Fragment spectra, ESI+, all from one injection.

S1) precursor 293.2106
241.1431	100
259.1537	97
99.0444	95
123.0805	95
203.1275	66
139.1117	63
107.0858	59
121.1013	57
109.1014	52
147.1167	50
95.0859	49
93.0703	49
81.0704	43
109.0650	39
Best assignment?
Composition C18H29O3+; not identified further. It comes off at 3.2 min.
Peak assignments: 81.0704 = C6H9+ | 93.0703 = C7H9+ | 95.0859 = C7H11+ | 99.0444 = C5H7O2+ | 107.0858 = C8H11+ | 109.0650 = C7H9O+ | 109.1014 = C8H13+ | 121.1013 = C9H13+ | 123.0805 = C8H11O+ | 139.1117 = C9H15O+ | 147.1167 = C11H15+

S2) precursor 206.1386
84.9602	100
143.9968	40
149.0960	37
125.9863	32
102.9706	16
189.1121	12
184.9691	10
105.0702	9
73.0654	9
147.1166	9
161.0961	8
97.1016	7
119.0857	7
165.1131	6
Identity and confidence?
C9H20NO4+; most likely C9H16O4 as [M+NH4]+. No structure assigned. Some main peaks are unassigned, so the spectrum may be mixed. It comes off at 3.1 min.

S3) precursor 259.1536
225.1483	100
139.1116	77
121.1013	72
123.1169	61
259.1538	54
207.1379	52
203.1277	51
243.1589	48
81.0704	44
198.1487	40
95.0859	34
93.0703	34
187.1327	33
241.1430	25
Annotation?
Composition C13H23O5+; not identified further. It comes off at 3.2 min.
Peak assignments: 81.0704 = C6H9+ | 93.0703 = C7H9+ | 95.0859 = C7H11+ | 121.1013 = C9H13+ | 123.1169 = C9H15+ | 139.1116 = C9H15O+ | 187.1327 = C10H19O3+ (C3H4O2 lost) | 203.1277 = C10H19O4+ (C3H4O lost) | 241.1430 = C13H21O4+ (H2O lost) | 259.1538 = C13H23O5+ precursor

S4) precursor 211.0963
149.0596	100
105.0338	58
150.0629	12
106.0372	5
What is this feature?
[M+H]+ of C11H14O4, probably 2-(2-Hydroxyethoxy)ethyl benzoate, O=C(OCCOCCO)c1ccccc1. Class: Benzene and substituted derivatives. It comes off at 3.2 min.
Structure candidates for C11H14O4 [M+H]+, most likely first: 0.76 2-(2-Hydroxyethoxy)ethyl benzoate, O=C(OCCOCCO)c1ccccc1 | 0.24 something else
Peak assignments: 105.0338 = C7H5O+ benzoyl | 149.0596 = C9H9O2+ (C2H6O2 lost)

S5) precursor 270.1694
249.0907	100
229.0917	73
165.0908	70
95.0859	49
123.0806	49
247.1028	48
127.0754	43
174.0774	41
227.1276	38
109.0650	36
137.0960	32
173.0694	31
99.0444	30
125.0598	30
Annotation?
Best ion formula, uncertain: C14H24NO4+. It comes off at 3.0 min.
Peak assignments: 95.0859 = C7H11+ | 99.0444 = C5H7O2+ | 109.0650 = C7H9O+ | 123.0806 = C8H11O+ | 125.0598 = C7H9O2+ | 127.0754 = C7H11O2+ | 137.0960 = C9H13O+ | 165.0908 = C10H13O2+ | 227.1276 = C12H19O4+ (C2H5N lost)

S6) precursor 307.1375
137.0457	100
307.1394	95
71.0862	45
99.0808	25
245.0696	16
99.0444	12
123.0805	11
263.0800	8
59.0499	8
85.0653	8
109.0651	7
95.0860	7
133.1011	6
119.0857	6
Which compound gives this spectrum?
By mass alone: 137.0457 C5H5N4O+, 133.1011 C10H13+, 123.0805 C8H11O+, 119.0857 C9H11+, 109.0651 C7H9O+, 99.0808 C6H11O+, 99.0444 C5H7O2+, 95.0860 C7H11+, 85.0653 C5H9O+. No formula scored well. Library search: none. It comes off at 3.1 min.

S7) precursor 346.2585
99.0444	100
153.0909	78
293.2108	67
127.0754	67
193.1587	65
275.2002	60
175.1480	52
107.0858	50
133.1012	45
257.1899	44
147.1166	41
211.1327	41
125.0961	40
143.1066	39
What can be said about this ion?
C18H36NO5+; most likely C18H32O5 as [M+NH4]+. No structure assigned. It comes off at 3.2 min.
Peak assignments: 99.0444 = C5H7O2+ | 107.0858 = C8H11+ | 125.0961 = C8H13O+ | 127.0754 = C7H11O2+ | 133.1012 = C10H13+ | 143.1066 = C8H15O2+ | 147.1166 = C11H15+ | 153.0909 = C9H13O2+ | 175.1480 = C13H19+ | 257.1899 = C18H25O+ (H11NO4 lost) | 275.2002 = C18H27O2+ (H9NO3 lost) | 293.2108 = C18H29O3+ (2 H2O + NH3 lost)

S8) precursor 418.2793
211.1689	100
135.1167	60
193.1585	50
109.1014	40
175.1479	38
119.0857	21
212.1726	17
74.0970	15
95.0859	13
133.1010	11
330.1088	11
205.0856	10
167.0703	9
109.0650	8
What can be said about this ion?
C21H40NO7+; most likely C21H36O7 as [M+NH4]+. No structure assigned. It comes off at 3.0 min.
Peak assignments: 95.0859 = C7H11+ | 109.0650 = C7H9O+ | 109.1014 = C8H13+ | 119.0857 = C9H11+ | 133.1010 = C10H13+ | 135.1167 = C10H15+ | 167.0703 = C9H11O3+ | 175.1479 = C13H19+ | 193.1585 = C13H21O+ | 205.0856 = C12H13O3+ | 211.1689 = C13H23O2+

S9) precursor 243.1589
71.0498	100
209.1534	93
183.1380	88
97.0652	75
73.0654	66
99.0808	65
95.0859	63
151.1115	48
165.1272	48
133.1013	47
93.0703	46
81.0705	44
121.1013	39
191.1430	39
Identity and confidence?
Losses from the precursor: C2H4O2 to 183.1380. By mass alone: 165.1272 C11H17O+, 151.1115 C10H15O+, 121.1013 C9H13+, 99.0808 C6H11O+, 97.0652 C6H9O+, 95.0859 C7H11+, 93.0703 C7H9+. No formula scored well. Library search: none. It comes off at 3.1 min.

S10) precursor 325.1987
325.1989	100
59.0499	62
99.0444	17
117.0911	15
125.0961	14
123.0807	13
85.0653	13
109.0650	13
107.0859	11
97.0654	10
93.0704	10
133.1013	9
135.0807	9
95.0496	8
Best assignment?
C16H30NaO5+; most likely C16H30O5 as [M+Na]+. No structure assigned. Another ion of the same compound would help confirm this. It comes off at 3.1 min.
Peak assignments: 59.0499 = C3H7O+ | 85.0653 = C5H9O+ | 93.0704 = C7H9+ | 95.0496 = C6H7O+ | 97.0654 = C6H9O+ | 99.0444 = C5H7O2+ | 107.0859 = C8H11+ | 109.0650 = C7H9O+ | 117.0911 = C6H13O2+ | 123.0807 = C8H11O+ | 125.0961 = C8H13O+ | 133.1013 = C10H13+ | 135.0807 = C9H11O+ | 325.1989 = C16H30NaO5+ precursor

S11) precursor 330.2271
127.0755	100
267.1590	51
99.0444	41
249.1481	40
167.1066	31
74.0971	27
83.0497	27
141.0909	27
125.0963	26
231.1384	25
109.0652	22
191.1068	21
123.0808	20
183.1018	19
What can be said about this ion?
Best ion formula, uncertain: C17H32NO5+. It comes off at 3.1 min.
Structure candidates for C17H28O5 [M+NH4]+, most likely first: 0.10 Arteether, CCOC1OC2OC3(C)CCC4C(C)CCC(C1C)C24OO3 | 0.90 something else
Peak assignments: 74.0971 = C4H12N+ | 83.0497 = C5H7O+ | 99.0444 = C5H7O2+ | 109.0652 = C7H9O+ | 123.0808 = C8H11O+ | 125.0963 = C8H13O+ | 127.0755 = C7H11O2+ | 141.0909 = C8H13O2+ | 167.1066 = C10H15O2+ | 183.1018 = C10H15O3+ | 231.1384 = C15H19O2+ (C2H13NO3 lost) | 249.1481 = C15H21O3+ (C2H11NO2 lost) | 267.1590 = C15H23O4+ (C2H9NO lost)

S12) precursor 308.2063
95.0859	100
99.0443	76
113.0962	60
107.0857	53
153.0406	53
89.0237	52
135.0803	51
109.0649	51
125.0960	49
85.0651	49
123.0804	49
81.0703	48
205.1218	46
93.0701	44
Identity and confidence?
C14H30NO6+; most likely C14H26O6 as [M+NH4]+. No structure assigned. It comes off at 2.9 min.
Peak assignments: 81.0703 = C6H9+ | 85.0651 = C5H9O+ | 89.0237 = C3H5O3+ | 93.0701 = C7H9+ | 95.0859 = C7H11+ | 99.0443 = C5H7O2+ | 107.0857 = C8H11+ | 109.0649 = C7H9O+ | 113.0962 = C7H13O+ | 123.0804 = C8H11O+ | 125.0960 = C8H13O+ | 135.0803 = C9H11O+ | 205.1218 = C13H17O2+

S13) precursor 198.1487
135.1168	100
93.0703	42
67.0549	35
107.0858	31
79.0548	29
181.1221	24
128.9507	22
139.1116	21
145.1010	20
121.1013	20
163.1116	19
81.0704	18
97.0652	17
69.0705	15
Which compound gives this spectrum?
Best ion formula, uncertain: C11H20NO2+. It comes off at 3.2 min.
Peak assignments: 67.0549 = C5H7+ | 69.0705 = C5H9+ | 79.0548 = C6H7+ | 81.0704 = C6H9+ | 93.0703 = C7H9+ | 97.0652 = C6H9O+ | 107.0858 = C8H11+ (C3H9NO2 lost) | 121.1013 = C9H13+ (C2H7NO2 lost) | 135.1168 = C10H15+ (CH5NO2 lost) | 139.1116 = C9H15O+ (C2H5NO lost) | 145.1010 = C11H13+ (2 H2O + NH3 lost) | 163.1116 = C11H15O+ (H2O + NH3 lost) | 181.1221 = C11H17O2+ (NH3 lost)

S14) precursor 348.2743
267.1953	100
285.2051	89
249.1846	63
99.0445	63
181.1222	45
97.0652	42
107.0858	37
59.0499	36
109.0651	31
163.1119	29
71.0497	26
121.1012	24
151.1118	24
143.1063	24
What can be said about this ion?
C18H38NO5+; most likely C18H34O5 as [M+NH4]+. No structure assigned. It comes off at 3.1 min.
Peak assignments: 59.0499 = C3H7O+ | 71.0497 = C4H7O+ | 97.0652 = C6H9O+ | 99.0445 = C5H7O2+ | 107.0858 = C8H11+ | 109.0651 = C7H9O+ | 121.1012 = C9H13+ | 143.1063 = C8H15O2+ | 151.1118 = C10H15O+ | 163.1119 = C11H15O+ | 181.1222 = C11H17O2+ | 249.1846 = C16H25O2+ (C2H13NO3 lost) | 267.1953 = C16H27O3+ (C2H11NO2 lost)

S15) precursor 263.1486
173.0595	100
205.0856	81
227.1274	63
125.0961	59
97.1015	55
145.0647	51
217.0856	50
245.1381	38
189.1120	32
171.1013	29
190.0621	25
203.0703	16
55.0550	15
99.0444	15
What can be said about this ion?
Composition C12H23O6+; not identified further. It comes off at 2.9 min.
Peak assignments: 55.0550 = C4H7+ | 97.1015 = C7H13+ | 99.0444 = C5H7O2+ | 125.0961 = C8H13O+ | 145.0647 = C10H9O+ | 171.1013 = C9H15O3+ (C3H8O3 lost) | 189.1120 = C9H17O4+ (C3H6O2 lost) | 227.1274 = C12H19O4+ (2 H2O lost) | 245.1381 = C12H21O5+ (H2O lost)

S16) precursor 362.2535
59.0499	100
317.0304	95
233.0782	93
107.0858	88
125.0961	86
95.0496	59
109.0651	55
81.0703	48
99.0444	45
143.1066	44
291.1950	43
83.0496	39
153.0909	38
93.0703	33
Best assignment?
C18H36NO6+; most likely C18H32O6 as [M+NH4]+. No structure assigned. This scan alone may not settle the call. It comes off at 3.2 min.
Structure candidates for C18H32O6 [M+NH4]+, most likely first: 0.05 delta14-10-PhytoF, CCC(O)C=CC1OC(C(O)CCCCCCCC(=O)O)CC1O | 0.05 delta14-9-PhytoF, CCC(O)C=CC(O)C1CC(O)C(CCCCCCCC(=O)O)O1 | 0.03 FA 18:2+4O, CCC(O)C1CC(O)C(C=CC(O)CCCCCCCC(=O)O)O1 | 0.87 something else
Peak assignments: 59.0499 = C3H7O+ | 81.0703 = C6H9+ | 83.0496 = C5H7O+ | 93.0703 = C7H9+ | 95.0496 = C6H7O+ | 99.0444 = C5H7O2+ | 107.0858 = C8H11+ | 109.0651 = C7H9O+ | 125.0961 = C8H13O+ | 143.1066 = C8H15O2+ | 153.0909 = C9H13O2+ | 291.1950 = C18H27O3+ (H9NO3 lost)

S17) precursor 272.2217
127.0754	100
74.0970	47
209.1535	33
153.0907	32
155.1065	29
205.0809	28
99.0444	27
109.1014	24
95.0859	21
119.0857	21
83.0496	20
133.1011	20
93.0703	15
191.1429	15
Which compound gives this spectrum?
Best ion formula, uncertain: C15H30NO3+. It comes off at 3.2 min.
Peak assignments: 83.0496 = C5H7O+ | 93.0703 = C7H9+ | 95.0859 = C7H11+ | 99.0444 = C5H7O2+ | 109.1014 = C8H13+ | 119.0857 = C9H11+ | 127.0754 = C7H11O2+ | 133.1011 = C10H13+ | 155.1065 = C9H15O2+ | 191.1429 = C13H19O+ (C2H11NO2 lost) | 209.1535 = C13H21O2+ (C2H9NO lost)

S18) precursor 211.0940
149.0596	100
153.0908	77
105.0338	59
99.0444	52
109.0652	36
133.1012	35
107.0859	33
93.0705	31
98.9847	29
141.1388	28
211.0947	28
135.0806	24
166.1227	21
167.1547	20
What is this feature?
By mass alone: 99.0444 C5H7O2+. No formula scored well. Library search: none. It comes off at 3.1 min.

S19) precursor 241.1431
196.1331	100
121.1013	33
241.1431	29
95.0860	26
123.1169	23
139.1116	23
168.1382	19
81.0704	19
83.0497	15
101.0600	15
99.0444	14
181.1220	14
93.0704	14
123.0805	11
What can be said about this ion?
Best ion formula, uncertain: C13H21O4+. It comes off at 3.2 min.
Structure candidates for C13H20O4 [M+H]+, most likely first: 0.04 bis(prop-2-enyl) heptanedioate, C=CCOC(=O)CCCCCC(=O)OCC=C | 0.03 C#CCOC(=O)CCCCCCCCC(=O)O (in silico) | 0.03 9-acetyloxynona-2,7-dienyl acetate, CC(=O)OCC=CCCCC=CCOC(C)=O | 0.90 something else
Peak assignments: 81.0704 = C6H9+ | 83.0497 = C5H7O+ | 93.0704 = C7H9+ | 95.0860 = C7H11+ | 99.0444 = C5H7O2+ | 101.0600 = C5H9O2+ | 121.1013 = C9H13+ | 123.0805 = C8H11O+ | 123.1169 = C9H15+ | 139.1116 = C9H15O+ | 181.1220 = C11H17O2+ (C2H4O2 lost) | 241.1431 = C13H21O4+ precursor

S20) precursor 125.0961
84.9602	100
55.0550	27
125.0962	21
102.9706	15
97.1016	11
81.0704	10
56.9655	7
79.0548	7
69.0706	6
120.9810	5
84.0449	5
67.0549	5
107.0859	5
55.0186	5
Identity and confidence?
C8H13O+; most likely C8H12O as [M+H]+. No structure assigned. Some main peaks are unassigned, so the spectrum may be mixed. It comes off at 3.1 min.

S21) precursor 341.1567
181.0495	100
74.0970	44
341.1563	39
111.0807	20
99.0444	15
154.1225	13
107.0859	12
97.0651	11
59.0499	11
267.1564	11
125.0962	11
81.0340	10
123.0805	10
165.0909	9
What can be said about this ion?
C15H26NaO7+; most likely C15H26O7 as [M+Na]+. No structure assigned. Another ion of the same compound would help confirm this. It comes off at 3.1 min.
Peak assignments: 59.0499 = C3H7O+ | 81.0340 = C5H5O+ | 97.0651 = C6H9O+ | 99.0444 = C5H7O2+ | 107.0859 = C8H11+ | 111.0807 = C7H11O+ | 123.0805 = C8H11O+ | 125.0962 = C8H13O+ | 165.0909 = C10H13O2+ | 181.0495 = C9H9O4+ | 267.1564 = C13H24NaO4+ (C2H2O3 lost) | 341.1563 = C15H26NaO7+ precursor

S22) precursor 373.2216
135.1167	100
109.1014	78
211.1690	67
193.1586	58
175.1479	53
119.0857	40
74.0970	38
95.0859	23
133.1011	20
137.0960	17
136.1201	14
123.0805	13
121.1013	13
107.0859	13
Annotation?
C19H33O7+; most likely C19H32O7 as [M+H]+. No structure assigned. It comes off at 3.0 min.
Structure candidates for C19H32O7 [M+H]+, most likely first: 0.12 CC1=CC(=O)CC(C)(C)C1CCC(C)OC1OC(CO)C(O)C(O)C1O | 0.88 something else
Peak assignments: 95.0859 = C7H11+ | 107.0859 = C8H11+ | 109.1014 = C8H13+ | 119.0857 = C9H11+ | 121.1013 = C9H13+ | 123.0805 = C8H11O+ | 133.1011 = C10H13+ | 135.1167 = C10H15+ | 137.0960 = C9H13O+ | 175.1479 = C13H19+ | 193.1586 = C13H21O+ | 211.1690 = C13H23O2+

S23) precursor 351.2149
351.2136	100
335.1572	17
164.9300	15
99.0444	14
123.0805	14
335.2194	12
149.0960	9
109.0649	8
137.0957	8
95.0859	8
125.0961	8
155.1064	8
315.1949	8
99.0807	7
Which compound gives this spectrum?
Losses from the precursor: 2 H2O to 315.1949. By mass alone: 149.0960 C10H13O+, 125.0961 C8H13O+, 123.0805 C8H11O+, 109.0649 C7H9O+, 99.0807 C6H11O+, 99.0444 C5H7O2+, 95.0859 C7H11+. No formula scored well. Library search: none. It comes off at 3.0 min.

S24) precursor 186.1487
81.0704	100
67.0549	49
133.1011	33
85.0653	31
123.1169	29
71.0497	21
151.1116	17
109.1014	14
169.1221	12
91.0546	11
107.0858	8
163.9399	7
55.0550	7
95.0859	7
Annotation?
C10H20NO2+; most likely C10H16O2 as [M+NH4]+. No structure assigned. It comes off at 3.0 min.
Peak assignments: 55.0550 = C4H7+ | 67.0549 = C5H7+ | 71.0497 = C4H7O+ | 81.0704 = C6H9+ | 85.0653 = C5H9O+ | 91.0546 = C7H7+ (C3H13NO2 lost) | 95.0859 = C7H11+ (C3H9NO2 lost) | 107.0858 = C8H11+ (C2H9NO2 lost) | 109.1014 = C8H13+ (C2H7NO2 lost) | 123.1169 = C9H15+ (CH5NO2 lost) | 133.1011 = C10H13+ (2 H2O + NH3 lost) | 151.1116 = C10H15O+ (H2O + NH3 lost) | 169.1221 = C10H17O2+ (NH3 lost)

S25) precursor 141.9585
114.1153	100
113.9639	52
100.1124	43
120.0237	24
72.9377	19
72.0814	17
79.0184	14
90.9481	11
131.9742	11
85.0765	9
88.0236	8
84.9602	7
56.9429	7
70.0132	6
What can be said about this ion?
Probably not a sample metabolite as such: iron adduct ion, FeC3H4NO2+. This scan alone may not settle the call. It comes off at 3.0 min.

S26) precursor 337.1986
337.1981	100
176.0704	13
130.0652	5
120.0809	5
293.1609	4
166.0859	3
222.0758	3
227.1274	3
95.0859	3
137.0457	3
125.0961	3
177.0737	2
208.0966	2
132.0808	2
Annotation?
By mass alone: 137.0457 C5H5N4O+, 132.0808 C9H10N+, 130.0652 C9H8N+, 125.0961 C8H13O+, 120.0809 C8H10N+, 95.0859 C7H11+. Possible markers: 130.0652 (indole methylene), 120.0809 (phenylalanine immonium). No formula scored well. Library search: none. It comes off at 3.1 min.

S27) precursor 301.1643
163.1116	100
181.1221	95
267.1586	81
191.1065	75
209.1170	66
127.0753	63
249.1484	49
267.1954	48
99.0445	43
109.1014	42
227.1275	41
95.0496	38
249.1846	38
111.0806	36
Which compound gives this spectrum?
Best ion formula, uncertain: C15H25O6+. It comes off at 3.1 min.
Peak assignments: 95.0496 = C6H7O+ | 99.0445 = C5H7O2+ | 109.1014 = C8H13+ | 111.0806 = C7H11O+ | 127.0753 = C7H11O2+ | 163.1116 = C11H15O+ | 181.1221 = C11H17O2+ | 191.1065 = C12H15O2+ | 209.1170 = C12H17O3+ (C3H8O3 lost) | 227.1275 = C12H19O4+ (C3H6O2 lost)

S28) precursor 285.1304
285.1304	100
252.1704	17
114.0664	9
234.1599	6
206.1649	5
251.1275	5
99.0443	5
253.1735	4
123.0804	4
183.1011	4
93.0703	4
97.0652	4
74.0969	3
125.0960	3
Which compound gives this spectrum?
Composition C12H22NaO6+; not identified further. Another ion of the same compound would help confirm this. It comes off at 2.9 min.
Peak assignments: 93.0703 = C7H9+ | 97.0652 = C6H9O+ | 99.0443 = C5H7O2+ | 123.0804 = C8H11O+ | 125.0960 = C8H13O+ | 183.1011 = C10H15O3+ | 285.1304 = C12H22NaO6+ precursor

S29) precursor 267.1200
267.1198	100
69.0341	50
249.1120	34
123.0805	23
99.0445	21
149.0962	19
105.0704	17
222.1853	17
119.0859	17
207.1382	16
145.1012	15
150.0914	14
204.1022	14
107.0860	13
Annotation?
C12H20NaO5+; most likely C12H20O5 as [M+Na]+. No structure assigned. It comes off at 3.1 min.
Peak assignments: 69.0341 = C4H5O+ | 99.0445 = C5H7O2+ | 105.0704 = C8H9+ | 107.0860 = C8H11+ | 119.0859 = C9H11+ | 123.0805 = C8H11O+ | 145.1012 = C11H13+ | 149.0962 = C10H13O+ | 267.1198 = C12H20NaO5+ precursor

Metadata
Organism or sample type: Homo sapiens
Acquired on: Q Exactive
Study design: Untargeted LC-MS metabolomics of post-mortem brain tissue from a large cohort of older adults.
Material: brain tissue
Title: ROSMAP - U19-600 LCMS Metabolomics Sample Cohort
